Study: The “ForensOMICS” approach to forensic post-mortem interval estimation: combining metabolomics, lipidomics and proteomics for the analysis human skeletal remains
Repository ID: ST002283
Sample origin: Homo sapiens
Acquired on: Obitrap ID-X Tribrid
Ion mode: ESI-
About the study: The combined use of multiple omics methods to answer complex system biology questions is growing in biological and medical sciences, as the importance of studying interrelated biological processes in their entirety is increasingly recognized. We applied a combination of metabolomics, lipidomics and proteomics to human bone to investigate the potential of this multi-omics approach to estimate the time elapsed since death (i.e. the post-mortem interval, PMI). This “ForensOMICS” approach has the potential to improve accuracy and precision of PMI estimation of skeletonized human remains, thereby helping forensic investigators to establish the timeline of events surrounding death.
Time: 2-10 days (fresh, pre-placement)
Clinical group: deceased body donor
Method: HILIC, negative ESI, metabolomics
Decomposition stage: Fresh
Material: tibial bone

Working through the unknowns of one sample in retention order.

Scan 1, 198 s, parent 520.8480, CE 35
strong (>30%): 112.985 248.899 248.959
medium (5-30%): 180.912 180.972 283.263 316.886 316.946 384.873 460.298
Likely inorganic or metal-containing ion. The spectrum may be mixed.

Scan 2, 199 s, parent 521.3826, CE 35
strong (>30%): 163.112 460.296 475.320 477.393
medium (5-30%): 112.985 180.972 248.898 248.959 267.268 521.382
Ion formula probably C31H53O6-.
Assigned peaks: 163.112 C11H15O- | 267.268 C18H35O- | 477.393 C30H53O4- loss of CO2 | 521.382 C31H53O6- (precursor)

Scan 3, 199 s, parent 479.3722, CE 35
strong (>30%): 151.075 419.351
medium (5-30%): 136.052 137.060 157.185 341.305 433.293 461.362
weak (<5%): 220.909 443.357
Ion formula probably C29H51O5-.
Assigned peaks: 137.060 C8H9O2- | 151.075 C9H11O2- | 341.305 C21H41O3- | 419.351 C27H47O3- loss of C2H4O2 | 461.362 C29H49O4- loss of H2O

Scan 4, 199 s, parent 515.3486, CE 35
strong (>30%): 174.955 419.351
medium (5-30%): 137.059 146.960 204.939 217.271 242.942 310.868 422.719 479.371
Ion formula probably C29H52ClO5-. Another ion of the same compound would help confirm this. Much of the strong signal is not assigned to this ion.

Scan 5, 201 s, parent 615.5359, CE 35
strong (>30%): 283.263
Composition C40H71O4-; not identified further. This scan alone may not settle the call.
Assigned peaks: 283.263 C18H35O2-

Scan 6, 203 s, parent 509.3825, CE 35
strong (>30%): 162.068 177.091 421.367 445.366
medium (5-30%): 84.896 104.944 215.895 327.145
Ion formula probably C30H53O6-.
Assigned peaks: 177.091 C11H13O2- | 421.367 C27H49O3- loss of C3H4O3 | 445.366 C29H49O3- loss of CH2O2 + H2O

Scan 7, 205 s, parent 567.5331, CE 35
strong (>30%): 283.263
Ion formula probably C36H71O4-.
Assigned peaks: 283.263 C18H35O2-

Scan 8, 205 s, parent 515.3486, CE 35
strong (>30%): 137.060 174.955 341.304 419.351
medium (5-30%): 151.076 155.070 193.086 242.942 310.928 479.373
Ion formula probably C29H52ClO5-.
Assigned peaks: 137.060 C8H9O2- | 151.076 C9H11O2- | 155.070 C8H11O3- | 193.086 C11H13O3- | 341.304 C21H41O3- | 419.351 C27H47O3- loss of C2H5ClO2 | 479.373 C29H51O5- loss of HCl

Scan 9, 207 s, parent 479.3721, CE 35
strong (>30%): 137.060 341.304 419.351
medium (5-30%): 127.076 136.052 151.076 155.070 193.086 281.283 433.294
Ion formula probably C29H51O5-.
Assigned peaks: 127.076 C7H11O2- | 137.060 C8H9O2- | 151.076 C9H11O2- | 155.070 C8H11O3- | 193.086 C11H13O3- | 281.283 C19H37O- | 341.304 C21H41O3- | 419.351 C27H47O3- loss of C2H4O2

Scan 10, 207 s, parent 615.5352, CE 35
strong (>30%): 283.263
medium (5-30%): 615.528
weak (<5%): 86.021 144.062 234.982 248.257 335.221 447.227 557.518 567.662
C38H72NaO4-; most likely C38H74O4 as [M+Na-2H]-. No structure assigned. Class: Fatty Acyls. Another ion of the same compound would help confirm this.
Assigned peaks: 283.263 C18H35O2- | 615.528 C38H72NaO4- (precursor)

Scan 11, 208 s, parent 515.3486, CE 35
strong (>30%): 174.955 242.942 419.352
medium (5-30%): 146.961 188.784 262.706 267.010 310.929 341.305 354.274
Ion formula probably C29H52ClO5-. Another ion of the same compound would help confirm this. Much of the strong signal is not assigned to this ion.

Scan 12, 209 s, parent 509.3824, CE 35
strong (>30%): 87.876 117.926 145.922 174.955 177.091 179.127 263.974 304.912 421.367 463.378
Composition C30H53O6-; not identified further. This scan alone may not settle the call. Much of the strong signal is not assigned to this ion.

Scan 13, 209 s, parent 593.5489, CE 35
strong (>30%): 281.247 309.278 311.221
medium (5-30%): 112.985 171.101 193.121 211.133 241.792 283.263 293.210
C38H73O4-; most likely C38H74O4 as [M-H]-. No structure assigned. Class: Fatty Acyls. This scan alone may not settle the call. The spectrum may be mixed.
Assigned peaks: 171.101 C9H15O3- | 193.121 C12H17O2- | 211.133 C12H19O3- | 281.247 C18H33O2- | 283.263 C18H35O2- | 293.210 C18H29O3- | 309.278 C20H37O2- | 311.221 C18H31O4-
Candidates for C38H74O4 [M-H]-, with the chance of each: 15-octadecanoyloxyicosanoic acid, CCCCCCCCCCCCCCCCCC(=O)OC(CCCCC)CCCCCCCCCCCCCC(=O)O: 0.07 | 13-octadecanoyloxyicosanoic acid, CCCCCCCCCCCCCCCCCC(=O)OC(CCCCCCC)CCCCCCCCCCCC(=O)O: 0.05 | 14-octadecanoyloxyicosanoic acid, CCCCCCCCCCCCCCCCCC(=O)OC(CCCCCC)CCCCCCCCCCCCC(=O)O: 0.05 | 9-octadecanoyloxyicosanoic acid, CCCCCCCCCCCCCCCCCC(=O)OC(CCCCCCCCCCC)CCCCCCCC(=O)O: 0.04 | 7-octadecanoyloxyicosanoic acid, CCCCCCCCCCCCCCCCCC(=O)OC(CCCCCCCCCCCCC)CCCCCC(=O)O: 0.04 | something else: 0.75

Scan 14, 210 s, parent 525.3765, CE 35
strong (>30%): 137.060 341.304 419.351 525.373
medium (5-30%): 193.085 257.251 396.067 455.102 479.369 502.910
Composition C30H53O7-; not identified further. This scan alone may not settle the call.

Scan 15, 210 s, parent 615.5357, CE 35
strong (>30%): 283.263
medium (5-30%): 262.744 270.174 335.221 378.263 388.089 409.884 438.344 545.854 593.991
Ion formula probably C38H72NaO4-. Another ion of the same compound would help confirm this. Much of the strong signal is not assigned to this ion.

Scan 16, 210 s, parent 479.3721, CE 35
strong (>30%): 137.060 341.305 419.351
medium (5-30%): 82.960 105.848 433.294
Ion formula probably C29H51O5-. This scan alone may not settle the call.
Assigned peaks: 137.060 C8H9O2- | 341.305 C21H41O3- | 419.351 C27H47O3- loss of C2H4O2

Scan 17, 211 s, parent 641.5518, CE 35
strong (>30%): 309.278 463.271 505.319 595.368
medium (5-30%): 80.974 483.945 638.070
C42H73O4-; most likely C42H74O4 as [M-H]-. No structure assigned. Much of the strong signal is not assigned to this ion. The spectrum may be mixed.

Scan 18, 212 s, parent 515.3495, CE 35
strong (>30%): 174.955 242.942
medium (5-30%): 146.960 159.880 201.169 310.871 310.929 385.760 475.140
Ion formula probably C29H52ClO5-. Another ion of the same compound would help confirm this. Much of the strong signal is not assigned to this ion. The spectrum may be mixed.

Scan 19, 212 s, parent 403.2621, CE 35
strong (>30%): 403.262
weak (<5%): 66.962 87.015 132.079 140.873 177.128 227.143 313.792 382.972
Composition C28H35O2-; not identified further. This scan alone may not settle the call.

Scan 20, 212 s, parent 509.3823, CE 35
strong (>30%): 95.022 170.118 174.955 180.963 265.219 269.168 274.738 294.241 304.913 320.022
Composition C30H53O6-; not identified further. This scan alone may not settle the call. Much of the strong signal is not assigned to this ion. The spectrum may be mixed.

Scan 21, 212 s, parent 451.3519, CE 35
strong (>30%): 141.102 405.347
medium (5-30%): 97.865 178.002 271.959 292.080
Losses from the precursor: CH2O2 to 405.347. Formula candidates: C26H47N2O4-, score 0.71. If C26H47N2O4-: peaks explained: 405.347 C25H45N2O2-, 141.102 C7H13N2O-. The spectrum may be mixed.

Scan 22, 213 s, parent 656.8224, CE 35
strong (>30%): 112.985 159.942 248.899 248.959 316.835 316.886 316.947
Likely inorganic or metal-containing ion.

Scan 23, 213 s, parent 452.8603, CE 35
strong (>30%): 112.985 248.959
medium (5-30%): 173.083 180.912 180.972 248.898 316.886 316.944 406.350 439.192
Likely inorganic or metal-containing ion. The spectrum may be mixed.

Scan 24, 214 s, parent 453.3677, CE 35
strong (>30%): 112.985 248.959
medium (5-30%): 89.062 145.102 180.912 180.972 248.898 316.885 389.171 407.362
No annotation. The spectrum may be mixed.

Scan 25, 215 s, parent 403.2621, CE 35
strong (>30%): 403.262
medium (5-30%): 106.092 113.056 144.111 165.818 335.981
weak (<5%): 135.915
Composition C28H35O2-; not identified further. This scan alone may not settle the call.

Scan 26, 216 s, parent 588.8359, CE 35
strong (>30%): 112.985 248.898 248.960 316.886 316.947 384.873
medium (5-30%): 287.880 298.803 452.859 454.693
Likely inorganic or metal-containing ion. The spectrum may be mixed.

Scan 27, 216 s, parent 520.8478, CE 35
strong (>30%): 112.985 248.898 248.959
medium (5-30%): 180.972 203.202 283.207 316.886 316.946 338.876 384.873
Likely inorganic or metal-containing ion. The spectrum may be mixed.

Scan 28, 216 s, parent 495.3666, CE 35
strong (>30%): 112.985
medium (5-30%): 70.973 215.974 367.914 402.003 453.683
Ion formula probably C29H51O6-. Another ion of the same compound would help confirm this. Much of the strong signal is not assigned to this ion. The spectrum may be mixed.

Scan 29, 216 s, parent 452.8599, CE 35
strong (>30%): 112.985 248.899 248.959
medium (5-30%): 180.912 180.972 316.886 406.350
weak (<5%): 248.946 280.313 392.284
Likely inorganic or metal-containing ion. The spectrum may be mixed.

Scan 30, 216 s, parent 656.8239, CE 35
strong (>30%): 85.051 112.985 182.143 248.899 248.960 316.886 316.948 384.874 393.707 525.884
Likely inorganic or metal-containing ion. The spectrum may be mixed.
